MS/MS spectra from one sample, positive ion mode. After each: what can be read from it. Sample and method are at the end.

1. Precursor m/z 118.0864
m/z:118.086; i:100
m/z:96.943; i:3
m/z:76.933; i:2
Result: Best ion formula, uncertain: C5H12NO2+. A better scan would help confirm this. Eluted at 12.1 min.

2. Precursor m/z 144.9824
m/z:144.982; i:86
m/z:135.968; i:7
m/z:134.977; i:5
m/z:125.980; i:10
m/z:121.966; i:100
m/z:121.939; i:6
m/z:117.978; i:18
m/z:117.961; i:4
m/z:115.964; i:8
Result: Best ion formula, uncertain: C5H2N2NaS+. A better scan would help confirm this. Much of the strong signal is not assigned to this ion. Eluted at 11.8 min.

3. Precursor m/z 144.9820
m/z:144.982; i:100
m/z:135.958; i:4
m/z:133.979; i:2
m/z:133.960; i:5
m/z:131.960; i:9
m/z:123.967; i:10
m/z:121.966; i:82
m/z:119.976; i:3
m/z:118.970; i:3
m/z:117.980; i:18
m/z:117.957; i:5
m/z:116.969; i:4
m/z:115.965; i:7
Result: Reads as inorganic or metal-containing ion. Eluted at 12.4 min.

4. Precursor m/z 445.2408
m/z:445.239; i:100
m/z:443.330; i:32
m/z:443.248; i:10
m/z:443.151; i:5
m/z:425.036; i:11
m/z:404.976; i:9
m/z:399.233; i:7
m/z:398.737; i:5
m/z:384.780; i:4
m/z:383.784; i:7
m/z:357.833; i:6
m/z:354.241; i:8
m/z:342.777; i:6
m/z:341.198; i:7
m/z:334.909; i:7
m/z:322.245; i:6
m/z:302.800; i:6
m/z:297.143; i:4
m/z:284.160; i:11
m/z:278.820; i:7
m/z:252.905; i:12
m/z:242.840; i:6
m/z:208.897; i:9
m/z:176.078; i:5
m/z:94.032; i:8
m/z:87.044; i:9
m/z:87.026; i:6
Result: Neutral losses: CH2O2 to 399.233. No formula scored well. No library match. Eluted at 12.6 min.

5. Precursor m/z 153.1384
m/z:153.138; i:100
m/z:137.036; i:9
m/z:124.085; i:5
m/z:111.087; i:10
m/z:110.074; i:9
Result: Best ion formula, uncertain: C9H17N2+. Eluted at 12.2 min.

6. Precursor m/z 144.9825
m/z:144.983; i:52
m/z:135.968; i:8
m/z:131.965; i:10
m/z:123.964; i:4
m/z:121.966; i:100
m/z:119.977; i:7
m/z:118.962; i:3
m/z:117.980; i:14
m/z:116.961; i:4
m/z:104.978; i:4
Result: Reads as inorganic or metal-containing ion. Eluted at 12.3 min.

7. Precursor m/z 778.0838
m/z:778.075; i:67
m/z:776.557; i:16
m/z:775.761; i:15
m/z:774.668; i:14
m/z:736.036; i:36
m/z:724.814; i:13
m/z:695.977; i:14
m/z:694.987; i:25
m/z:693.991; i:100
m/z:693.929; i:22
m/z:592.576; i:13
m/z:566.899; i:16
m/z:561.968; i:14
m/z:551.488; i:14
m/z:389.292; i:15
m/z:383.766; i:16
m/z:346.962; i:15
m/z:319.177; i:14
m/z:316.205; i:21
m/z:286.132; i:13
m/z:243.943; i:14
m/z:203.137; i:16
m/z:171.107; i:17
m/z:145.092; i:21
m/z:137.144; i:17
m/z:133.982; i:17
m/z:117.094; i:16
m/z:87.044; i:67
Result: Neutral losses: C3H6 to 736.036. No formula scored well. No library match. Eluted at 12.2 min.

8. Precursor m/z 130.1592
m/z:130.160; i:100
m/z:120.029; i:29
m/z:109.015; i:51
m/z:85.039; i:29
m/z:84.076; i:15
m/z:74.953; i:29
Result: Best ion formula, uncertain: C8H20N+. Eluted at 12.5 min.

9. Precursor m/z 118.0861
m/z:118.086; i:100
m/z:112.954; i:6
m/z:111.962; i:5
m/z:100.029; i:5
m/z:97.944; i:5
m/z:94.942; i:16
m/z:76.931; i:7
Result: Best ion formula, uncertain: C5H12NO2+. A better scan would help confirm this. Eluted at 12.6 min.

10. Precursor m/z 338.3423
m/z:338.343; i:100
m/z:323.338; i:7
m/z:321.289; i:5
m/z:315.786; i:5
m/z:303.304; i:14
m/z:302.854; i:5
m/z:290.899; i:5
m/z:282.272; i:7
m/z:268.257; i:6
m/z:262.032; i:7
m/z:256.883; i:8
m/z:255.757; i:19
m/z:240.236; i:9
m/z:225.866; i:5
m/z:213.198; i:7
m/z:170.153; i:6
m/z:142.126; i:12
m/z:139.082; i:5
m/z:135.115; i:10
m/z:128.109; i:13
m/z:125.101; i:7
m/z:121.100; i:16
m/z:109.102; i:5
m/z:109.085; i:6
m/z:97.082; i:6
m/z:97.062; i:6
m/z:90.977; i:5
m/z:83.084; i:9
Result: Best ion formula, uncertain: C22H44NO+. A better scan would help confirm this. Eluted at 11.2 min.

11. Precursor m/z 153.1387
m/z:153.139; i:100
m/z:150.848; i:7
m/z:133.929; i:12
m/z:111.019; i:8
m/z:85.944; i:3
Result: Best ion formula, uncertain: C9H17N2+. A better scan would help confirm this. Eluted at 12.0 min.

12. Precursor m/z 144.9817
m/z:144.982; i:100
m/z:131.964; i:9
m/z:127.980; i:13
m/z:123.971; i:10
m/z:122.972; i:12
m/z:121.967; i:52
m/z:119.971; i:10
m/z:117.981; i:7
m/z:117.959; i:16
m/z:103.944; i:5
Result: Reads as inorganic or metal-containing ion. Eluted at 11.7 min.

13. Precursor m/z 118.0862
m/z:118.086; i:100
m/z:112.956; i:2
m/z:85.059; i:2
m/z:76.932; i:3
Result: Best ion formula, uncertain: C5H12NO2+. Eluted at 12.6 min.

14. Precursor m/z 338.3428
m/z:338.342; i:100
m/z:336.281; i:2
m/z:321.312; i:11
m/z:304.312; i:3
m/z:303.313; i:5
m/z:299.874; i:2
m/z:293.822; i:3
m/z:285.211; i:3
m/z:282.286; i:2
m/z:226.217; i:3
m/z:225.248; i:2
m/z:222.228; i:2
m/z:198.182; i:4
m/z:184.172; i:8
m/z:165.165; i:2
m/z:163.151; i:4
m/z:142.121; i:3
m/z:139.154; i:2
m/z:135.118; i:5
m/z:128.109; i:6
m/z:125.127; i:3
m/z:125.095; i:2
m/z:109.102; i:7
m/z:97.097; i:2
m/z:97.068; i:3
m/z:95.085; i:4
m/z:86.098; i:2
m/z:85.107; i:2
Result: A weak lead: FA 22:1 amide, C22H43NO, [M+H]+. Eluted at 11.3 min.

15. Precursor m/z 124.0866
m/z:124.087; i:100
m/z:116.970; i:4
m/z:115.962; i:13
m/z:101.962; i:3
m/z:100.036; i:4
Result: Best ion formula, uncertain: C6H10N3+. Eluted at 11.4 min.

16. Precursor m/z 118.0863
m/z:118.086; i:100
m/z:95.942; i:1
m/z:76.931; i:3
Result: Best ion formula, uncertain: C5H12NO2+. A better scan would help confirm this. Eluted at 11.5 min.

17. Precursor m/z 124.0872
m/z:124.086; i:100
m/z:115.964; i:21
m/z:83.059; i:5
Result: Composition C6H10N3+; not identified further. A better scan would help confirm this. Eluted at 11.4 min.

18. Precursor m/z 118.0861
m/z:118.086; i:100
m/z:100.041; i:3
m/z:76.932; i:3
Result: Best ion formula, uncertain: C5H12NO2+. A better scan would help confirm this. Eluted at 11.5 min.

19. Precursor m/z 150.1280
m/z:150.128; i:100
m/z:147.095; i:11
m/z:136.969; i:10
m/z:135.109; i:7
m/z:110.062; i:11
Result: Best ion formula, uncertain: C10H16N+. A better scan would help confirm this. Eluted at 12.5 min.

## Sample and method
MS platform: maXis
Run type: blank
Project: CalTech murine model autism study
